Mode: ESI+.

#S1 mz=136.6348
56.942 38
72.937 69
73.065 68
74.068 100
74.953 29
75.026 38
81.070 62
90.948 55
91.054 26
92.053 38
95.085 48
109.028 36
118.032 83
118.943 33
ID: No confident match or formula. Elutes at 2.6 min.

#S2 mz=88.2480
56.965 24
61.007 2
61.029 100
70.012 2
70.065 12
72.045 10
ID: Unassigned. Elutes at 2.6 min.

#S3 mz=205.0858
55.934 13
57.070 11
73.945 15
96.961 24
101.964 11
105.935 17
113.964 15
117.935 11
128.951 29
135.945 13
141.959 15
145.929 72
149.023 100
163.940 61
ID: Neutral losses: C4H8 to 149.023. Fragment formulas: 149.023 C8H5O3+, 57.070 C4H9+. Tentative composition C12H13O3+. Much of the strong signal is not assigned to this ion. Elutes at 2.6 min.

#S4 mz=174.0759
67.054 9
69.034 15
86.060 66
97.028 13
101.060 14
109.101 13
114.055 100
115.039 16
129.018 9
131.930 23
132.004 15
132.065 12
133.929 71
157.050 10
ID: Neutral losses: NH3 to 157.050, C2H2O to 132.065, C2H4O2 to 114.055. Ion formula C7H12NO4+; adduct and structure open. This scan alone may not settle the call. (p = 0.97). Elutes at 2.6 min.

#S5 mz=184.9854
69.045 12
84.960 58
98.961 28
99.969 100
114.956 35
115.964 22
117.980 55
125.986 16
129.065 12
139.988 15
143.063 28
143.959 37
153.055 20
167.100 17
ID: Likely inorganic or metal-containing ion. (p = 0.80). Elutes at 2.6 min.

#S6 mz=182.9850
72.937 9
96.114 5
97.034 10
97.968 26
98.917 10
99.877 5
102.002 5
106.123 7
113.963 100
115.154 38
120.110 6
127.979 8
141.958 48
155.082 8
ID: Likely inorganic or metal-containing ion. This scan alone may not settle the call. (p = 0.78). Elutes at 2.6 min.

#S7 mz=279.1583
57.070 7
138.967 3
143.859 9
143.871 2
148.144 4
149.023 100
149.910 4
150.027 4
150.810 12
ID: Fragment formulas: 149.023 C8H5O3+, 57.070 C4H9+. Ion C16H23O4+, likely [M+H]+ of C16H22O4; structure open. Class: Benzene and substituted derivatives. (p = 0.82). Elutes at 2.7 min.
Chance of each structure for C16H22O4 [M+H]+: Dibutyl phthalate, CCCCOC(=O)c1ccccc1C(=O)OCCCC: 44%; Diisobutyl phthalate, CC(C)COC(=O)c1ccccc1C(=O)OCC(C)C: 10%; Octyl hydrogen phthalate, CCCCCCCCOC(=O)c1ccccc1C(=O)O: 4%; none of these: 42%

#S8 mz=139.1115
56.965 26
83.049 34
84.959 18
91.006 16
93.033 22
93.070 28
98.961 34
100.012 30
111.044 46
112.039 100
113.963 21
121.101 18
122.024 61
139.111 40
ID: Neutral losses: H2O to 121.101, C2H6O to 93.070, C4H8 to 83.049. Fragment formulas: 121.101 C9H13+, 93.070 C7H9+, 83.049 C5H7O+. Ion formula C9H15O+; adduct and structure open. Much of the strong signal is not assigned to this ion. Elutes at 2.7 min.

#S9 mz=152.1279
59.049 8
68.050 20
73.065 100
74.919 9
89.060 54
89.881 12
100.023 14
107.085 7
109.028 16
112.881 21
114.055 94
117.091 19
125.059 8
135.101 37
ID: Neutral losses: NH3 to 135.101, H2O + NH3 to 117.091. Ion formula C6H18NO3+; adduct and structure open. This scan alone may not settle the call. (p = 0.98). Elutes at 2.7 min.

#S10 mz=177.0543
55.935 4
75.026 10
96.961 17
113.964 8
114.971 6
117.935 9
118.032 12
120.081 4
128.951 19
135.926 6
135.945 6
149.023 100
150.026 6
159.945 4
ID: Neutral losses: C2H4 to 149.023. [M+H-H2O]+ of C10H10O4; best candidate, uncertain: Monoethyl phthalate, CCOC(=O)c1ccccc1C(=O)O. (p = 0.52). Elutes at 2.7 min.
Chance of each structure for C10H10O4 [M+H-H2O]+: Monoethyl phthalate, CCOC(=O)c1ccccc1C(=O)O: 52%; none of these: 48%

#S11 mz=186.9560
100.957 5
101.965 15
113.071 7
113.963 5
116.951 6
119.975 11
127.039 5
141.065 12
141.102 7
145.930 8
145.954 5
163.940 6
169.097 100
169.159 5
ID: Likely inorganic or metal-containing ion. This scan alone may not settle the call. (p = 0.78). Elutes at 2.7 min.

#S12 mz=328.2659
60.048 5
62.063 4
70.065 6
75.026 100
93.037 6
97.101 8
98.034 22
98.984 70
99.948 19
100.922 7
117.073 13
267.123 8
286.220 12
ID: Neutral losses: C3H6 to 286.220. By mass alone: 98.034 C3H4N3O+, 97.101 C7H13+, 70.065 C4H8N+. Elutes at 2.7 min.

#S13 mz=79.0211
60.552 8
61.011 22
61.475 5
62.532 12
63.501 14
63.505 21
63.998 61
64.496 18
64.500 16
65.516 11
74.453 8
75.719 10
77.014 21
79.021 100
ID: Neutral losses: H2O to 61.011. [M+H]+ of C2H6OS; a weak lead is Dimethyl sulfoxide, C[S+](C)[O-] or something close to it. Elutes at 2.7 min.

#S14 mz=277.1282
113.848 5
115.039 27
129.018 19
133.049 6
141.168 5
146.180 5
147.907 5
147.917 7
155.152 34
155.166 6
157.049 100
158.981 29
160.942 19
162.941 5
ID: [M+H]+ of C12H20O7; best candidate, uncertain: Triethyl citrate, CCOC(=O)CC(O)(CC(=O)OCC)C(=O)OCC. Class: Carboxylic acids and derivatives. This scan alone may not settle the call. (p = 0.69). Elutes at 2.7 min.
Chance of each structure for C12H20O7 [M+H]+: Triethyl citrate, CCOC(=O)CC(O)(CC(=O)OCC)C(=O)OCC: 69%; triethyl 1-hydroxypropane-1,2,3-tricarboxylate, CCOC(=O)CC(C(=O)OCC)C(O)C(=O)OCC: 3%; 2,5-diethoxy-3-ethoxycarbonyl-5-oxopentanoic acid, CCOC(=O)CC(C(=O)OCC)C(OCC)C(=O)O: 3%; none of these: 25%

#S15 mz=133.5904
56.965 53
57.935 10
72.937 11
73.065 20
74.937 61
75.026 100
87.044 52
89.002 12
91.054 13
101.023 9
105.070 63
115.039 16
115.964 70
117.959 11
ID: Not annotated. Elutes at 2.7 min.

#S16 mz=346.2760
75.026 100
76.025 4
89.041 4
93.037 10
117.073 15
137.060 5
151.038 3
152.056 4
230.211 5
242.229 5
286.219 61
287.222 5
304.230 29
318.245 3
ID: Neutral losses: C3H6 to 304.230. Tentative formulas, best first: C19H40NO2S+ 0.16. Elutes at 2.7 min.

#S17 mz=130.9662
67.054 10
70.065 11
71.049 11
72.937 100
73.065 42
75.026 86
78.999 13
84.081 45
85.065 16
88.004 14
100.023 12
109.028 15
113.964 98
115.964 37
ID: Reads as iron adduct ion (FeC2H5NO2+). (p = 0.97). Elutes at 2.8 min.

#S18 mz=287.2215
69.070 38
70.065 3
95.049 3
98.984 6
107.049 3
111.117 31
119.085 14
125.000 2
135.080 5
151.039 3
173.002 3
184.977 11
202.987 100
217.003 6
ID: Main product ions: 119.085 C9H11+, 111.117 C8H15+, 69.070 C5H9+. Tentative composition C16H31O4+. Much of the strong signal is not assigned to this ion. Elutes at 2.8 min.

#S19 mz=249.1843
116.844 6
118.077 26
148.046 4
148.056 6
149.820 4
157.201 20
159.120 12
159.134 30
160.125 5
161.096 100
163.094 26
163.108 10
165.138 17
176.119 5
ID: Ion C16H25O2+, likely [M+H]+ of C16H24O2; structure open. (p = 0.79). Elutes at 2.8 min.

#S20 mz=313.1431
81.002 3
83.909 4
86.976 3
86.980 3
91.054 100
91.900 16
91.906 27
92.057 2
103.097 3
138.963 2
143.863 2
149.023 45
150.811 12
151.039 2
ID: Assigned ions: 149.023 C8H5O3+, 91.054 C7H7+. Likely Benzyl butyl phthalate, CCCCOC(=O)c1ccccc1C(=O)OCc1ccccc1 or a close isomer (C19H20O4, [M+H]+). Class: Benzene and substituted derivatives. (p = 0.85). Elutes at 2.8 min.
Chance of each structure for C19H20O4 [M+H]+: Benzyl butyl phthalate, CCCCOC(=O)c1ccccc1C(=O)OCc1ccccc1: 27%; 1-O-benzyl 2-O-(2-methylpropyl) benzene-1,2-dicarboxylate, CC(C)COC(=O)c1ccccc1C(=O)OCc1ccccc1: 3%; none of these: 70%

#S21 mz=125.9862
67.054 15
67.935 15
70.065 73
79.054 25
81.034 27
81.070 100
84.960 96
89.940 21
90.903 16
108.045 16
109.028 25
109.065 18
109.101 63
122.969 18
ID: Not annotated. Elutes at 2.8 min.

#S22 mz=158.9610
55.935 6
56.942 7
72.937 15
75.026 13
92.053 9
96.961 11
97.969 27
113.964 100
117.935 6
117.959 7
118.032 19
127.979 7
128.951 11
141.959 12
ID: Likely inorganic or metal-containing ion. (p = 0.80). Elutes at 2.8 min.

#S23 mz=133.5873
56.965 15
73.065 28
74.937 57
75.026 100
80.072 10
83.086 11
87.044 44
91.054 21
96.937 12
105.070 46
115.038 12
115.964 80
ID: No confident match or formula. Elutes at 2.8 min.

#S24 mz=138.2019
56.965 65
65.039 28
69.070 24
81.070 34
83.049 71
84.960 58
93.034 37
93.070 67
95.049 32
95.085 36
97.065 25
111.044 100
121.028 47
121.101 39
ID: Not annotated. Elutes at 2.8 min.

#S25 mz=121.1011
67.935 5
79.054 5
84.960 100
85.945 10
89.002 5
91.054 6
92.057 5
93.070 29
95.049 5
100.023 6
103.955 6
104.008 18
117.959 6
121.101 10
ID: Neutral losses: C2H4 to 93.070. Assigned ions: 93.070 C7H9+, 91.054 C7H7+, 79.054 C6H7+. Tentative composition C9H13+. Much of the strong signal is not assigned to this ion. Elutes at 2.8 min.

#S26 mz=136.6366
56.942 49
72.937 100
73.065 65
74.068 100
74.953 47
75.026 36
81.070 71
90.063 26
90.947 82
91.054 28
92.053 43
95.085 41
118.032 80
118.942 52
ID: Not annotated. Elutes at 2.9 min.

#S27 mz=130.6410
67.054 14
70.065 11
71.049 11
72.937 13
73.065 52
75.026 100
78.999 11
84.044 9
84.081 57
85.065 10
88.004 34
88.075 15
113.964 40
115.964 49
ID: Not annotated. Elutes at 2.9 min.

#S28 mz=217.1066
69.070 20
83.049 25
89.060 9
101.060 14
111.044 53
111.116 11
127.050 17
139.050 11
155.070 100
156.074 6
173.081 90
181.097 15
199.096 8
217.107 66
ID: Main product ions: 173.081 C8H13O4+, 155.070 C8H11O3+, 111.044 C6H7O2+, 83.049 C5H7O+. [M+H]+ of C10H16O5; best candidate, uncertain: Lactone G (AA-DEG), O=C1CCCCC(=O)OCCOCCO1. (p = 0.60). Elutes at 2.9 min.
Chance of each structure for C10H16O5 [M+H]+: Lactone G (AA-DEG), O=C1CCCCC(=O)OCCOCCO1: 60%; none of these: 40%

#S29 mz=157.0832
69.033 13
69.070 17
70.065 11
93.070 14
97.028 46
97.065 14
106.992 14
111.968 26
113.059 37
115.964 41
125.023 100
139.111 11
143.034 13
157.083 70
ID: Unknown. Elutes at 2.9 min.

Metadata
The study covers: Aspergillaceae sp., Meruliaceae sp.
Acquired on: Q Exactive Plus
Preparation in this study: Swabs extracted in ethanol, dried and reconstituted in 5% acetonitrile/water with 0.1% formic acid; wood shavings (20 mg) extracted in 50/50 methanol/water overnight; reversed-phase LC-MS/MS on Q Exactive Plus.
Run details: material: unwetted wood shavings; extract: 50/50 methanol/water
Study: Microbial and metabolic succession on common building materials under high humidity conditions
